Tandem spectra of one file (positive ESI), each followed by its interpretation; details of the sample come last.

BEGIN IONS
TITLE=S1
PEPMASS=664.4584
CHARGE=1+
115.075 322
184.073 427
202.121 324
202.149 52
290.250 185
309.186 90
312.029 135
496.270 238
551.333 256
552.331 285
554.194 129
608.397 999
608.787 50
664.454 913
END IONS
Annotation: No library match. Candidate ion formulas, none certain: C41H62NO6+ (score 0.20, explains 82%). Losses from the precursor: C4H8 to 608.397. Elutes at 341 s.

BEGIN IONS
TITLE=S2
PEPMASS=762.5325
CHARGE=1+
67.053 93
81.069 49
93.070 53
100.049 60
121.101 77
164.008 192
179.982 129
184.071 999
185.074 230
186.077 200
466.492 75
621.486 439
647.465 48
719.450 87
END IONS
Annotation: Tentative composition C40H77NO10P+. Elutes at 423 s.

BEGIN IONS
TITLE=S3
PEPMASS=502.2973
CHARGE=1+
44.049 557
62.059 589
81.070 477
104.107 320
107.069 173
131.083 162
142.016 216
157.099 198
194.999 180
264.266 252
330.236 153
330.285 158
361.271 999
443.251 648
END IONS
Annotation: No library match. Formula: undetermined. Fragments with one fitting formula: 107.069 C4H11O3+, 104.107 C5H14NO+, 62.059 C2H8NO+, 44.049 C2H6N+. Often a marker: 104.107 (choline); isomers are possible. Elutes at 425 s.

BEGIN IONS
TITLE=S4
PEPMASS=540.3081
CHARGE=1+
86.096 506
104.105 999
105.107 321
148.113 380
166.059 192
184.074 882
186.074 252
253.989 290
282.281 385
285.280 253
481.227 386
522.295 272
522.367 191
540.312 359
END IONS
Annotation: Tentative composition C28H47NO7P+. Elutes at 431 s.
Peaks:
  m/z 540.312 precursor
  m/z 522.295 C28H45NO6P+ (H2O lost)
  m/z 285.280 C18H37O2+
  m/z 282.281 C18H36NO+
  m/z 186.074 C8H12NO4+
  m/z 184.074 C5H15NO4P+
  m/z 148.113 C10H14N+
  m/z 86.096 C5H12N+

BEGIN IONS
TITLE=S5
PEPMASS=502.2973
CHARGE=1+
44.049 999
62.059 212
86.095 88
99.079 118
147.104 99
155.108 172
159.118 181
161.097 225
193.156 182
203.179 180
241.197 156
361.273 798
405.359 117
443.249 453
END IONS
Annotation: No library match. Formula: undetermined. Fragments with one fitting formula: 159.118 C12H15+, 62.059 C2H8NO+, 44.049 C2H6N+. Elutes at 457 s.

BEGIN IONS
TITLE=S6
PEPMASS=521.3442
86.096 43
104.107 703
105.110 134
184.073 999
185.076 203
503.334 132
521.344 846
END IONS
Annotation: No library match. Formula: undetermined. Losses from the precursor: H2O to 503.334. Fragments with one fitting formula: 104.107 C5H14NO+. Often a marker: 104.107 (choline); isomers are possible. Elutes at 466 s.

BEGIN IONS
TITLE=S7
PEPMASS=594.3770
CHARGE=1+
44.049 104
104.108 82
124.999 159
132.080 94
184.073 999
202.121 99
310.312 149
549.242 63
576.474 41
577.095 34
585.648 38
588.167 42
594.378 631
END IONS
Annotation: Probably PC 21:1;O, C29H56NO9P, as [M+H]+. Elutes at 478 s.
Peaks:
  m/z 594.378 precursor
  m/z 310.312 C20H40NO+
  m/z 202.121 C13H16NO+
  m/z 184.073 C5H15NO4P+
  m/z 132.080 C9H10N+
  m/z 124.999 C2H6O4P+
  m/z 104.108 C5H14NO+
  m/z 44.049 C2H6N+

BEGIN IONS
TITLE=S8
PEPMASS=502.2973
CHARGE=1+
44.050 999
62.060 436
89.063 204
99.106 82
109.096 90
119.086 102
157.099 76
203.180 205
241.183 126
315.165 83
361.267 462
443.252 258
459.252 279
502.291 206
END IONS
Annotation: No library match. Formula: undetermined. Fragments with one fitting formula: 119.086 C9H11+, 62.060 C2H8NO+, 44.050 C2H6N+. Elutes at 586 s.

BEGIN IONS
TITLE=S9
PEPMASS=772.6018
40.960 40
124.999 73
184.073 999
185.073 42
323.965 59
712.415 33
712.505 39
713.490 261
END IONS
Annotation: Tentative composition C43H84N2O7P+. The selected precursor is its M+1 isotope peak. Elutes at 632 s.

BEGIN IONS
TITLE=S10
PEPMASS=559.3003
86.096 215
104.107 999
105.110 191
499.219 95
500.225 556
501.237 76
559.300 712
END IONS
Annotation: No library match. Formula: undetermined. Losses from the precursor: C3H9N to 500.225. Fragments with one fitting formula: 104.107 C5H14NO+, 86.096 C5H12N+. Often a marker: 104.107 (choline); isomers are possible. Elutes at 728 s.

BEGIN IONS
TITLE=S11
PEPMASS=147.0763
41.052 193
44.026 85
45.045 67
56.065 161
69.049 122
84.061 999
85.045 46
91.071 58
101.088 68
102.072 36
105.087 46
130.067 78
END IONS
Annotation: Composition C5H11N2O3+; not identified further. This scan alone may not settle the call. Some main peaks are unassigned, so the spectrum may be mixed. Elutes at 790 s.

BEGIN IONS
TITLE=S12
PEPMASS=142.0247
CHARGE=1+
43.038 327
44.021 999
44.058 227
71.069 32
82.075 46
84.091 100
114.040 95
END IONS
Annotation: Tentative composition C4H4N3O3+. This scan alone may not settle the call. Some main peaks are unassigned, so the spectrum may be mixed. Elutes at 798 s.

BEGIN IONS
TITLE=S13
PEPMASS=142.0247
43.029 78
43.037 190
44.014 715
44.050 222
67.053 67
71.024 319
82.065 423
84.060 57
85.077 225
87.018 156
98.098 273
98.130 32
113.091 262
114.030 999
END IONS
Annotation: Tentative composition C4H4N3O3+. Elutes at 811 s.
Peaks:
  m/z 114.030 C3H4N3O2+ (CO lost)
  m/z 87.018 C2H3N2O2+ (C2HNO lost)
  m/z 71.024 C2H3N2O+ (C2HNO2 lost)
  m/z 44.014 CH2NO+ (C3H2N2O2 lost)

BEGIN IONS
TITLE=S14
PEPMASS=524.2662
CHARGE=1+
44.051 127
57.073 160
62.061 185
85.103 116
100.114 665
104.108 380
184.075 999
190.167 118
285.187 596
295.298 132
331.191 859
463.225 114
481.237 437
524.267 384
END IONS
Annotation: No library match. Formula: undetermined. Fragments with one fitting formula: 104.108 C5H14NO+, 100.114 C6H14N+, 85.103 C6H13+, 62.061 C2H8NO+. Often a marker: 104.108 (choline); isomers are possible. Elutes at 874 s.

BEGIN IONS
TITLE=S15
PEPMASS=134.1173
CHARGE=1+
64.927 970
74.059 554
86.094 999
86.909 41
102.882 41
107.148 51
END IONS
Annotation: Composition C6H16NO2+; not identified further. This scan alone may not settle the call. Some main peaks are unassigned, so the spectrum may be mixed. Elutes at 918 s.

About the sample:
Species: Homo sapiens
MS platform: 6545 Q-TOF LC/MS
Study design: The study tests how chromatographic conditions affect compound identification in untargeted metabolomics of human samples. HILIC and reversed-phase LC were compared while varying injection volume, sample dilution, gradient length and iterative acquisition.
Run details: gradient duration: 120 min; dose: 10 uL injection
Data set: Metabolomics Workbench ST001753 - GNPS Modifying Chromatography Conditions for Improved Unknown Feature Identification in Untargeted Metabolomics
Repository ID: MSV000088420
